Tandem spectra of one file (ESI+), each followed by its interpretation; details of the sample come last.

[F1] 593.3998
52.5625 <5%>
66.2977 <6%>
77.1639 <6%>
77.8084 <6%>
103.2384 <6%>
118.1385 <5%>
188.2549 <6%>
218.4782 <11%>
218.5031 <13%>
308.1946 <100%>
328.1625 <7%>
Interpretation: Likely formula C14H27N3O3 ([2M+Na]+, ion C28H54N6NaO6+). Likely class: Carboxylic acids and derivatives. Another ion of the same compound would help confirm this. (p = 0.92). RT = 196 s.
Assigned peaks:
- m/z 328.1625 C13H22N5O5+
- m/z 308.1946 C14H27N3NaO3+

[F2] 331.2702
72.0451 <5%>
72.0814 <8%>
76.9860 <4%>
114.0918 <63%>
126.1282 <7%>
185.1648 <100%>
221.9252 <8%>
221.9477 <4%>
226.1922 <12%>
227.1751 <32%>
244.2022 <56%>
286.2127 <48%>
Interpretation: Neutral losses: C2H7N to 286.2127. Formula candidates: C16H35N4O3+, score 0.75. If right, neutral C16H34N4O3, [M+H]+. If C16H35N4O3+: peaks explained: 286.2127 C14H28N3O3+, 244.2022 C12H26N3O2+, 227.1751 C12H23N2O2+, 226.1922 C12H24N3O+, 185.1648 C10H21N2O+, 126.1282 C8H16N+, 114.0918 C6H12NO+, 72.0814 C4H10N+, 72.0451 C3H6NO+. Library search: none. RT = 200 s

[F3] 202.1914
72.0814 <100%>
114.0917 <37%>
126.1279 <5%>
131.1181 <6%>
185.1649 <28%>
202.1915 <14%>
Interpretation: [M+H]+ of C10H23N3O; a weak lead is N-[4-(4-aminobutylamino)butyl]acetamide, CC(=O)NCCCCNCCCCN or something close to it. (p = 0.52). RT = 200 s.
Candidates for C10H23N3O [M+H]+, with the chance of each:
- N-[4-(4-aminobutylamino)butyl]acetamide, CC(=O)NCCCCNCCCCN, p=0.43
- not listed, p=0.57
Assigned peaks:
- m/z 202.1915 precursor
- m/z 185.1649 C10H21N2O+ (loss of NH3)
- m/z 131.1181 C6H15N2O+ (loss of C4H9N)
- m/z 126.1279 C8H16N+ (loss of C2H8N2O)
- m/z 114.0917 C6H12NO+ (loss of C4H12N2)
- m/z 72.0814 C4H10N+ (loss of C6H14N2O)

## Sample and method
Source: Nodularia sphaerocarpa PCC 7804
Mass spectrometer: Q Exactive HF
Extract: solid phase extraction
Material: culture supernatant
Setting: shaking flask culture
Data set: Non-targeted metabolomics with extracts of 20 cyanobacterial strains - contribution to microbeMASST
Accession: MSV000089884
